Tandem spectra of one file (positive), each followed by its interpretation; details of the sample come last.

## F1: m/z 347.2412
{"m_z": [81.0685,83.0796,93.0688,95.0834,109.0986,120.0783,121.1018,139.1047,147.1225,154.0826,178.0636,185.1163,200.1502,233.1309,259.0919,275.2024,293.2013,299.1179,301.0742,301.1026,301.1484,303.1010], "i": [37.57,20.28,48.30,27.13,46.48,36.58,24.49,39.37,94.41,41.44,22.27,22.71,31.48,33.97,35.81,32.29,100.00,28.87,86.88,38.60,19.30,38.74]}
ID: Tentative composition C18H35O6+. Much of the strong signal is not assigned to this ion. Retention 938 s.

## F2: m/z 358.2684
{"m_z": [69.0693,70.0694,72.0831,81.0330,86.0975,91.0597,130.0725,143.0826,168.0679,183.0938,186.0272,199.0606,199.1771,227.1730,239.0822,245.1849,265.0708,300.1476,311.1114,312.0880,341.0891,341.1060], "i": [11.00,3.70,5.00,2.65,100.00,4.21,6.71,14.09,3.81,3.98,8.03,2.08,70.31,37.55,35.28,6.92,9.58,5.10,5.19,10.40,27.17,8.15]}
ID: The ion is C18H36N3O4+. A better scan would help confirm this. Retention 941 s.

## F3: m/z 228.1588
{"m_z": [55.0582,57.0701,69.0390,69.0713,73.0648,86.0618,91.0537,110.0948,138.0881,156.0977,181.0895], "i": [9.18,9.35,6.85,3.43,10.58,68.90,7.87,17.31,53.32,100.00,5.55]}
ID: The ion is C12H22NO3+. Much of the strong signal is not assigned to this ion. Retention 942 s.

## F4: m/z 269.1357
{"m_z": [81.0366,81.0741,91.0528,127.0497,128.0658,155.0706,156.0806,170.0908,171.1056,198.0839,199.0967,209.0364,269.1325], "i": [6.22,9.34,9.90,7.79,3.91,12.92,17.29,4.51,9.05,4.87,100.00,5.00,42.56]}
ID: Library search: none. Formula: undetermined. Low-mass fragments fit 156.0806 C11H10N+. Retention 946 s.

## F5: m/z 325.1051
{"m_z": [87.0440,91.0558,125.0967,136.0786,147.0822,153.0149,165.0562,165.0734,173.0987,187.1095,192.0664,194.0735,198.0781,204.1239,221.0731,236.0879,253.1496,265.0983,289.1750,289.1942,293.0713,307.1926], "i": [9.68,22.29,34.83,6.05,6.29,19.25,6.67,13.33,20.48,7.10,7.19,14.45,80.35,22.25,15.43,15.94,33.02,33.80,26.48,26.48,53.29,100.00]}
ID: Tentative composition C19H17O5+. Another ion of the same compound would help confirm this. Much of the strong signal is not assigned to this ion. Retention 947 s.

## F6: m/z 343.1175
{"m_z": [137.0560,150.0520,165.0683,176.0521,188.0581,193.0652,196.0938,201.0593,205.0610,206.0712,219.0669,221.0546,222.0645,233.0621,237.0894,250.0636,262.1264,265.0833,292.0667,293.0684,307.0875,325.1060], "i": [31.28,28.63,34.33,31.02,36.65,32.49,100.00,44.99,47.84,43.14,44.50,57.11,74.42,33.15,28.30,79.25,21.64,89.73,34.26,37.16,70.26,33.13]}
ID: Likely formula C19H18O6 ([M+H]+, ion C19H19O6+). Retention 947 s.

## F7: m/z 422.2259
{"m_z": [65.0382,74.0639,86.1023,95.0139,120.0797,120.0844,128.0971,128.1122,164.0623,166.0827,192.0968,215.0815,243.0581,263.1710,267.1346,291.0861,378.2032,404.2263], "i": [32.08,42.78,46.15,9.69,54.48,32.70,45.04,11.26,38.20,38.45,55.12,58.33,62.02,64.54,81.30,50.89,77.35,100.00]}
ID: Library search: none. Formula: undetermined. Low-mass fragments fit 95.0139 C5H3O2+, 65.0382 C5H5+. Retention 947 s.

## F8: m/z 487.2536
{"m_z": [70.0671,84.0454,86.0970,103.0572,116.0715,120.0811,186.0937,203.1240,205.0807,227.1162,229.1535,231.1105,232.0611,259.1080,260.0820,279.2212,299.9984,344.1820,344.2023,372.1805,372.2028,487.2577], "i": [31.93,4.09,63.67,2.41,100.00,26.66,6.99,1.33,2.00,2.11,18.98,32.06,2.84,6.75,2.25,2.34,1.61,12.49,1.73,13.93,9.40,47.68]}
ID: Tentative composition C25H35N4O6+. Retention 950 s.
Ranked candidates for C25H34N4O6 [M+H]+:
CC(C)CC(NC(=O)C(Cc1ccccc1)NC(=O)C1CCC(=O)N1)C(=O)N1CCCC1C(=O)O (in silico) (14%)
something else (86%)

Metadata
Source given for the study: vinegar
Instrument: Agilent 5977B,  TripleTOF5600
Material: commercial vinegar
Project: Comprehensive Metabolomic Comparison of Five Cereal Vinegars Using Non-Targeted and Chemical Isotope Labeling LC-MS Analysis
